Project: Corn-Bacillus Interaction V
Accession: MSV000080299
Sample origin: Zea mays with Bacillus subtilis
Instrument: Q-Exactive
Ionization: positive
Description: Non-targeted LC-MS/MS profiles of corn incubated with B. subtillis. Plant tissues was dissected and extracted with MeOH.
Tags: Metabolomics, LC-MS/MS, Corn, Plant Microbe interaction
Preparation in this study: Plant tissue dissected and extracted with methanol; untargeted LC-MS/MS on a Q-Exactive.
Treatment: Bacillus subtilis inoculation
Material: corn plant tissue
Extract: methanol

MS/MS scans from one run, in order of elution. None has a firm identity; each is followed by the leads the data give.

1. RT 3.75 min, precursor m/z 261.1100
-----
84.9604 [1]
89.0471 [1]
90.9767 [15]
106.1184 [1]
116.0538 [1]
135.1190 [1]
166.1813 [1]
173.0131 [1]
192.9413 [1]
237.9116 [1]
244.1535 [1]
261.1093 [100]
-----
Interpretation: Likely inorganic or metal-containing ion.

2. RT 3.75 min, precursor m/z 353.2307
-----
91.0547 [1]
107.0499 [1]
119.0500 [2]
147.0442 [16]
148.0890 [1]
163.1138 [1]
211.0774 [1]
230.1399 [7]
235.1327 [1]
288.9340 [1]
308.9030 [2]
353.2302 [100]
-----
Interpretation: Best ion formula, uncertain: C20H33O5+. This scan alone may not settle the call.
Peak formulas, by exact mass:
353.2302 = C20H33O5+ (precursor)
147.0442 = C9H7O2+
119.0500 = C8H7O+
91.0547 = C7H7+

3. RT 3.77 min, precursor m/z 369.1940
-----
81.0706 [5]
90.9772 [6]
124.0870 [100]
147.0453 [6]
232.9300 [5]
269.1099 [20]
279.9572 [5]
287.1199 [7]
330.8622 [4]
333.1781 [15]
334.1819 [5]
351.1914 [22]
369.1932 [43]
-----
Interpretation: By mass alone: 124.0870 C6H10N3+, 81.0706 C6H9+. No formula scored well. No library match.
